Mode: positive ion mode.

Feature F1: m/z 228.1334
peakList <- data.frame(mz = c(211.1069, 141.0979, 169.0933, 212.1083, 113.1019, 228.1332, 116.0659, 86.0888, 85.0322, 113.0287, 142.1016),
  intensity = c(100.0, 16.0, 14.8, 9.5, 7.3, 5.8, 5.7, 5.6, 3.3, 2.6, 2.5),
  ion = c("C10H15N2O3+ loss of NH3", NA, NA, NA, NA, "precursor", NA, NA, NA, NA, NA))
ID: C10H18N3O3+; most likely C10H17N3O3 as [M+H]+. No structure assigned. Likely class: Carboxylic acids and derivatives. This scan alone may not settle the call. RT 0.7 min.
Chance of each structure for C10H17N3O3 [M+H]+: CC(C)CC1NC(=O)C(CC(N)=O)NC1=O: 27% | Cordycedipeptide A, CCC(C)C1NC(=O)C(CC(N)=O)NC1=O: 11% | not listed: 62%

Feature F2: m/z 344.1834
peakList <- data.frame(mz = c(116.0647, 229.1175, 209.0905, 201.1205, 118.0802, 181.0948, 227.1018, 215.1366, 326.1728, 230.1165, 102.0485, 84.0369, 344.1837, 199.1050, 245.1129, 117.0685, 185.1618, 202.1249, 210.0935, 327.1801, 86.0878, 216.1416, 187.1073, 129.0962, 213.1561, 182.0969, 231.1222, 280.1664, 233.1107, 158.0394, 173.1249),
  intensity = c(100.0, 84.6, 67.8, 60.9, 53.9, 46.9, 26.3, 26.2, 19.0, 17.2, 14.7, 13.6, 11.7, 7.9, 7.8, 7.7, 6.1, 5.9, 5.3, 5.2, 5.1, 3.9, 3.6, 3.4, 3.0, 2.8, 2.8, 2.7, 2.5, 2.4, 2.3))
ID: C15H26N3O6+; most likely C15H25N3O6 as [M+H]+. No structure assigned. RT 0.5 min.

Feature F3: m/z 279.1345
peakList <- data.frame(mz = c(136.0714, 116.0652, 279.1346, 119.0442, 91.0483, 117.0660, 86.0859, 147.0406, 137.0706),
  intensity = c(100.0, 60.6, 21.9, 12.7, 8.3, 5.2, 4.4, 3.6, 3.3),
  ion = c(NA, NA, "precursor", "C3H7N2O3+", NA, NA, NA, NA, NA))
ID: Likely tyrosyl-proline, NC(Cc1ccc(O)cc1)C(=O)N1CCCC1C(=O)O or a close isomer (C14H18N2O4, [M+H]+). Likely class: Carboxylic acids and derivatives. This scan alone may not settle the call. RT 0.7 min.
Chance of each structure for C14H18N2O4 [M+H]+: tyrosyl-proline, NC(Cc1ccc(O)cc1)C(=O)N1CCCC1C(=O)O: 35% | not listed: 65%

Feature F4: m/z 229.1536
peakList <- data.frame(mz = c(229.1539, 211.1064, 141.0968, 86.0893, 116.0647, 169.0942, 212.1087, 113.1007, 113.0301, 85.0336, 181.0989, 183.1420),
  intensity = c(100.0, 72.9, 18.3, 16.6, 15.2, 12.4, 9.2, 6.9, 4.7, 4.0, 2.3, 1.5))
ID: Composition C11H21N2O3+; not identified further. This scan alone may not settle the call. Much of the strong signal is not assigned to this ion. RT 0.7 min.

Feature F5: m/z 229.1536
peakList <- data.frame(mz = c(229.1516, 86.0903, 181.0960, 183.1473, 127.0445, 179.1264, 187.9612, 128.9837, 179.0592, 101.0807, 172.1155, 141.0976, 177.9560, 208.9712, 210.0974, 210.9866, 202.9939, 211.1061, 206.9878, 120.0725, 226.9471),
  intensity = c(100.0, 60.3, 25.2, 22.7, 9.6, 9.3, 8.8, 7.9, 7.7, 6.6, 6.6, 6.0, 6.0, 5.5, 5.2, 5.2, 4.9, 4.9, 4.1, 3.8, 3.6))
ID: Mass differences fit CH2O2 to 183.1473. RT 0.6 min.

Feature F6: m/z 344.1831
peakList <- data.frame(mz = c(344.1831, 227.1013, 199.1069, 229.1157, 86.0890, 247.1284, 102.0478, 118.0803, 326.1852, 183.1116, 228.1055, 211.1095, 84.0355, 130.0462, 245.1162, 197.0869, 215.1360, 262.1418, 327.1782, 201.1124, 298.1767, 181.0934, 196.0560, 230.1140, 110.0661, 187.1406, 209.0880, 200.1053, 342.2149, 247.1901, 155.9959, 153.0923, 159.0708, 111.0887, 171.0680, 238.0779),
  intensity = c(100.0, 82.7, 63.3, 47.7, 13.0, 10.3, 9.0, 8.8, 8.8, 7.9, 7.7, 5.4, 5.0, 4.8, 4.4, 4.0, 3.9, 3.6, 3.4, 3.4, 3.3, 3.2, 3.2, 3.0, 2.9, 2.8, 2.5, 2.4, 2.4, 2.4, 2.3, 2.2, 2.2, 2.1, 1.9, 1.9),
  ion = c("precursor", "C10H15N2O4+", "C9H15N2O3+", NA, NA, "C10H19N2O5+ loss of C5H7NO", NA, NA, NA, "C9H15N2O2+", NA, NA, NA, NA, NA, NA, NA, NA, NA, NA, NA, NA, NA, NA, NA, NA, NA, NA, NA, NA, NA, NA, NA, NA, NA, NA))
ID: C15H26N3O6+; most likely C15H25N3O6 as [M+H]+. No structure assigned. This scan alone may not settle the call. RT 0.7 min.
Chance of each structure for C15H25N3O6 [M+H]+: NCCCCC(NC(=O)CCC(=O)O)C(=O)N1CCCC1C(=O)O (in silico): 6% | NCCCCC(NC(=O)C1CCCN1C(=O)CCC(=O)O)C(=O)O (in silico): 4% | not listed: 90%

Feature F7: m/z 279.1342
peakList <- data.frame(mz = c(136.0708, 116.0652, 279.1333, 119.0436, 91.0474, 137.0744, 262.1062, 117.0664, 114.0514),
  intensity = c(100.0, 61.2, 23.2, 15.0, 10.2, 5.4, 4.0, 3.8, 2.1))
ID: Composition C14H19N2O4+; not identified further. This scan alone may not settle the call. Much of the strong signal is not assigned to this ion. RT 0.6 min.

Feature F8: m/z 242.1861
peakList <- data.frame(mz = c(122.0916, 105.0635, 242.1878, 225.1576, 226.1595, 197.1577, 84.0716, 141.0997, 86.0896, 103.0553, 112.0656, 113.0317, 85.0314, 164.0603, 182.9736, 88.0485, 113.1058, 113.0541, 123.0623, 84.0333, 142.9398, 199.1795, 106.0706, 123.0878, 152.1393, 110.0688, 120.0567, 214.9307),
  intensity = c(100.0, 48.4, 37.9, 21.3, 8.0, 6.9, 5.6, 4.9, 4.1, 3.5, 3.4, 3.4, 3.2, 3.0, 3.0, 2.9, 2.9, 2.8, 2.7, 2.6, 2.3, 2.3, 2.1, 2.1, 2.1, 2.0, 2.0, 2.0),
  ion = c("C3H12N3O2+", NA, "precursor", "C12H21N2O2+ loss of NH3", NA, NA, NA, NA, NA, NA, NA, NA, NA, NA, NA, NA, NA, NA, NA, NA, NA, NA, NA, NA, NA, NA, NA, NA))
ID: Ion formula probably C12H24N3O2+. This scan alone may not settle the call. RT 0.6 min.
Chance of each structure for C12H23N3O2 [M+H]+: 3-(4-aminobutyl)-6-(2-methylpropyl)piperazine-2,5-dione, CC(C)CC1NC(=O)C(CCCCN)NC1=O: 14% | not listed: 86%

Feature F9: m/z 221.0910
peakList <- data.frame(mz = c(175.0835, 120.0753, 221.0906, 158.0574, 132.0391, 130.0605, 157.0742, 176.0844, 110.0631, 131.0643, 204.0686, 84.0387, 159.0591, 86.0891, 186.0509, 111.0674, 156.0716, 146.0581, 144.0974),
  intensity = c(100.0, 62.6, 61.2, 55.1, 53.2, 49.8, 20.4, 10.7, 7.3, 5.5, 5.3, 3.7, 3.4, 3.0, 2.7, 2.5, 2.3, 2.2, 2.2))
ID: Composition C11H13N2O3+; not identified further. This scan alone may not settle the call. Much of the strong signal is not assigned to this ion. RT 0.6 min.

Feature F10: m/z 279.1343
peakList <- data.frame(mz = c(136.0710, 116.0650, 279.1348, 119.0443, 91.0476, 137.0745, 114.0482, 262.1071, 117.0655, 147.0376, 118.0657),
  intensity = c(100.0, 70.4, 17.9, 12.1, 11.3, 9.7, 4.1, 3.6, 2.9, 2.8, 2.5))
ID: Composition C14H19N2O4+; not identified further. This scan alone may not settle the call. Much of the strong signal is not assigned to this ion. RT 0.6 min.

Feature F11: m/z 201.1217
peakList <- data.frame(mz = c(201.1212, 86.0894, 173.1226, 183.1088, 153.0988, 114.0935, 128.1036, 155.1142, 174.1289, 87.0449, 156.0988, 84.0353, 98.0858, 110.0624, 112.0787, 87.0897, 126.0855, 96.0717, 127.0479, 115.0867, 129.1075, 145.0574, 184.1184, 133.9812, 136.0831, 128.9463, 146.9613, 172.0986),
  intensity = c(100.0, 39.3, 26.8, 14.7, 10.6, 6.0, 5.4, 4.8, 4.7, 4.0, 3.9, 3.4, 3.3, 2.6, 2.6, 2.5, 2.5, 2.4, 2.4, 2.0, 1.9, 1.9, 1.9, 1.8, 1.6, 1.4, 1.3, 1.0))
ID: Ion formula probably C9H17N2O3+. This scan alone may not settle the call. RT 0.6 min.

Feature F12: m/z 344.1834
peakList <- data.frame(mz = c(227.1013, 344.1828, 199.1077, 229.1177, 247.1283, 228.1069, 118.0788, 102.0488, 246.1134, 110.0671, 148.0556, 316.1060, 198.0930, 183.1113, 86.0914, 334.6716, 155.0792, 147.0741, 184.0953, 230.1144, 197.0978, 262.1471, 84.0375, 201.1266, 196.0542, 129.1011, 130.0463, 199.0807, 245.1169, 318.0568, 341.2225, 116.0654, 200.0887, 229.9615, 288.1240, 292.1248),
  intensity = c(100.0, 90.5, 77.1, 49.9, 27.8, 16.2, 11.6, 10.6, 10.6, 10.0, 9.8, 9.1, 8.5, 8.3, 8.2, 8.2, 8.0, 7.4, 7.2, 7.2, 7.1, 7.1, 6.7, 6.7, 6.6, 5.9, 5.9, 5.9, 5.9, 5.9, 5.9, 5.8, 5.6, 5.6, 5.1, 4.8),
  ion = c("C10H15N2O4+", "precursor", "C9H15N2O3+", "C10H17N2O4+", "C10H19N2O5+ loss of C5H7NO", NA, NA, NA, "C14H16NO3+ loss of CH10N2O3", NA, NA, NA, NA, "C9H15N2O2+", NA, NA, NA, NA, "C9H14NO3+", NA, NA, NA, NA, "C14H17O+", NA, "C6H13N2O+", NA, NA, NA, NA, NA, NA, "C4H14N3O6+", NA, NA, NA))
ID: C15H26N3O6+; most likely C15H25N3O6 as [M+H]+. No structure assigned. This scan alone may not settle the call. RT 0.7 min.
Chance of each structure for C15H25N3O6 [M+H]+: NCCCCC(NC(=O)CCC(=O)O)C(=O)N1CCCC1C(=O)O (in silico): 6% | NCCCCC(NC(=O)C1CCCN1C(=O)CCC(=O)O)C(=O)O (in silico): 4% | not listed: 90%

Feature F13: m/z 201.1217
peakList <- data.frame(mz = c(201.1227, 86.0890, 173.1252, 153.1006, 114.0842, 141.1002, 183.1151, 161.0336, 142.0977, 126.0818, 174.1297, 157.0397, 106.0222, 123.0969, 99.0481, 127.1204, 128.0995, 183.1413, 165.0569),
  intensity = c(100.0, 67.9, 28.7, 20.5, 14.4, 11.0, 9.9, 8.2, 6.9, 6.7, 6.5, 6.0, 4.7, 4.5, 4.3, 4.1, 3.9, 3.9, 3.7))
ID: Ion formula probably C9H17N2O3+. This scan alone may not settle the call. RT 0.6 min.

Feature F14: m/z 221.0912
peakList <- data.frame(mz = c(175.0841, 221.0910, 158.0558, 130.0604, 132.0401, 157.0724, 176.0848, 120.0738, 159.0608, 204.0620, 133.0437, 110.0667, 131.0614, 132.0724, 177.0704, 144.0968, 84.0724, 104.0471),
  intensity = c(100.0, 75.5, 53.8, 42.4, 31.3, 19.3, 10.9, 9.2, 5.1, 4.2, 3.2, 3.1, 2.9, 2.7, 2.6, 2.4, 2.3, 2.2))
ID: Composition C11H13N2O3+; not identified further. This scan alone may not settle the call. RT 0.5 min.

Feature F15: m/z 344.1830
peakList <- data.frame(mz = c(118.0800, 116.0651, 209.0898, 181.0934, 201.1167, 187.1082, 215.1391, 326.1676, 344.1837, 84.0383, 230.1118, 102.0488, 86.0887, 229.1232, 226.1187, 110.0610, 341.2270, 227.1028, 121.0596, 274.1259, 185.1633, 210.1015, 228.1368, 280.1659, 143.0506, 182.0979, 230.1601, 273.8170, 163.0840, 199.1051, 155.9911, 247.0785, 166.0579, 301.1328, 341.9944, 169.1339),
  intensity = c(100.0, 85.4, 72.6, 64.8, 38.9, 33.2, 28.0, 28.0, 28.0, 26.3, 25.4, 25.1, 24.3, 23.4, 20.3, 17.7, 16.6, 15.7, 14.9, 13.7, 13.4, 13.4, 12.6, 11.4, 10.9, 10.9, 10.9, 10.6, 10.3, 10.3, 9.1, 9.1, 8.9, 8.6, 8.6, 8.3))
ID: Ion formula probably C15H26N3O6+. This scan alone may not settle the call. RT 0.6 min.

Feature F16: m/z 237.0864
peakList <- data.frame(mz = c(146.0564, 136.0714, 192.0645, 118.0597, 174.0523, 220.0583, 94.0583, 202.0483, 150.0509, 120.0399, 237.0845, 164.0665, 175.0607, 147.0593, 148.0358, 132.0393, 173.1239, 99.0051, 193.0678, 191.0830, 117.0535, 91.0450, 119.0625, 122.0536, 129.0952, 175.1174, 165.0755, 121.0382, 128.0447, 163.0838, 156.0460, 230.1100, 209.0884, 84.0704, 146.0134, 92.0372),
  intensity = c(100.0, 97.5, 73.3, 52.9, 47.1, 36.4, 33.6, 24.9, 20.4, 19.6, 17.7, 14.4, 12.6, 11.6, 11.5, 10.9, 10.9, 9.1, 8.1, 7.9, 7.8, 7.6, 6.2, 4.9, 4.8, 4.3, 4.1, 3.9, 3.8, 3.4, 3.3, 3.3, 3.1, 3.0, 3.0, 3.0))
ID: Composition C11H13N2O4+; not identified further. This scan alone may not settle the call. Much of the strong signal is not assigned to this ion. RT 0.5 min.

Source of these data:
Source given for the study: Homo sapiens
MS platform: maXis
Preparation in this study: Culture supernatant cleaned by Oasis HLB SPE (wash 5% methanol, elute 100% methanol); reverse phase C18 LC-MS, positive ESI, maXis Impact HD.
Sample: method: C18 reverse phase, positive ESI, maXis Impact HD; material: culture supernatant; strain: Actinomyces sp. F0332; setting: aerobic; medium: tryptic soy broth; extract: SPE, 100% methanol elution
Dataset: HMP cultures full set
